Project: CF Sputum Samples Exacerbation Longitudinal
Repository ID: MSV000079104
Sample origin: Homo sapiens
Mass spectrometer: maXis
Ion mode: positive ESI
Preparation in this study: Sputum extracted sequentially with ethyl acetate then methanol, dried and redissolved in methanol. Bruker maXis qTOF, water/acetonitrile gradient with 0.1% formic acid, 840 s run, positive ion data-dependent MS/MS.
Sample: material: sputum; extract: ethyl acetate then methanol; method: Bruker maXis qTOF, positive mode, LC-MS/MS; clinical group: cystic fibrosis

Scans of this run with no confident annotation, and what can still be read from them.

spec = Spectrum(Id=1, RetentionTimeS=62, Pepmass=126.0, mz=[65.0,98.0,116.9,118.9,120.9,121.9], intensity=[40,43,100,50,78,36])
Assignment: Likely inorganic or metal-containing ion. (p = 0.65)

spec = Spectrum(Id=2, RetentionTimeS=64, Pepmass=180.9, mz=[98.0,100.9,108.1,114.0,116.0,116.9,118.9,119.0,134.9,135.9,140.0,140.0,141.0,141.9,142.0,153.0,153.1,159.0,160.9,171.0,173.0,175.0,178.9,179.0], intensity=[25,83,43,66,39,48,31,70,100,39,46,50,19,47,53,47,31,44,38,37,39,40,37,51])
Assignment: Likely inorganic or metal-containing ion. (p = 0.65)

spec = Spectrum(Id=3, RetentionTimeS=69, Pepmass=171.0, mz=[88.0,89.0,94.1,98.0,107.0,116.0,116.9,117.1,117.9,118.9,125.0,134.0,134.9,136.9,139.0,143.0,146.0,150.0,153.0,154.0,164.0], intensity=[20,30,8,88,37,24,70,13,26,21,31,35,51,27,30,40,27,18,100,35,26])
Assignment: Likely inorganic or metal-containing ion. (p = 0.80)

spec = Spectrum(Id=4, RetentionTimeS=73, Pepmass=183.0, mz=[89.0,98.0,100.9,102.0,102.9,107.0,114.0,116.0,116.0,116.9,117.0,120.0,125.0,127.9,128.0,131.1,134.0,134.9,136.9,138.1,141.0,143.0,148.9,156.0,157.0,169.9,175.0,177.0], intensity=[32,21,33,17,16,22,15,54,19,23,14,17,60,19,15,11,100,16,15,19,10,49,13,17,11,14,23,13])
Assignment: Likely inorganic or metal-containing ion. (p = 0.65)

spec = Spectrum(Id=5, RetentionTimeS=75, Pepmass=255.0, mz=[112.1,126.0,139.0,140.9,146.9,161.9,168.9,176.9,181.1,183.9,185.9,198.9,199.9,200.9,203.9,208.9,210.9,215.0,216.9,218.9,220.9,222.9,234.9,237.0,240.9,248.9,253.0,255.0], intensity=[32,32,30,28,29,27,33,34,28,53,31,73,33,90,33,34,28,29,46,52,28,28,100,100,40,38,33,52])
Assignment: Likely inorganic or metal-containing ion. (p = 0.65)

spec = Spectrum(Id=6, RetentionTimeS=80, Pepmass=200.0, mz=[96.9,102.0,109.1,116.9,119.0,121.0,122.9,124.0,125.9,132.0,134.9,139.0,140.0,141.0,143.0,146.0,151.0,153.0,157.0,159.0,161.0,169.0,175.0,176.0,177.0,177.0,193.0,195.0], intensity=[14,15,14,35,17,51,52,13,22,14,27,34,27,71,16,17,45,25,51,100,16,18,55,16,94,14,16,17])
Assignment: Likely inorganic or metal-containing ion. (p = 0.80)

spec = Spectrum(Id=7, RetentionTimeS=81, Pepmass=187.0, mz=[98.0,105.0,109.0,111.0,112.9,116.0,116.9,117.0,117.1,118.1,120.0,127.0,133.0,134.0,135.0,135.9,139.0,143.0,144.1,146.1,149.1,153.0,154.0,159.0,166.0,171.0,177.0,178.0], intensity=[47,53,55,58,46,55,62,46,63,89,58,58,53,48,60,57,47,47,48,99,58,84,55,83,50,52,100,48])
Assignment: Likely inorganic or metal-containing ion. (p = 0.65)

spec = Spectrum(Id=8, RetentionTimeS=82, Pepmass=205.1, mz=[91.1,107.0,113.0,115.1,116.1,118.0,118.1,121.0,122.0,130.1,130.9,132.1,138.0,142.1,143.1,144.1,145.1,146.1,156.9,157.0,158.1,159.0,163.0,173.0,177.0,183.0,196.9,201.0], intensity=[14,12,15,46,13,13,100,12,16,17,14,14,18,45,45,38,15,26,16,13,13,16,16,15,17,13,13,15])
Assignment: Best ion formula, uncertain: C11H13N2O2+.
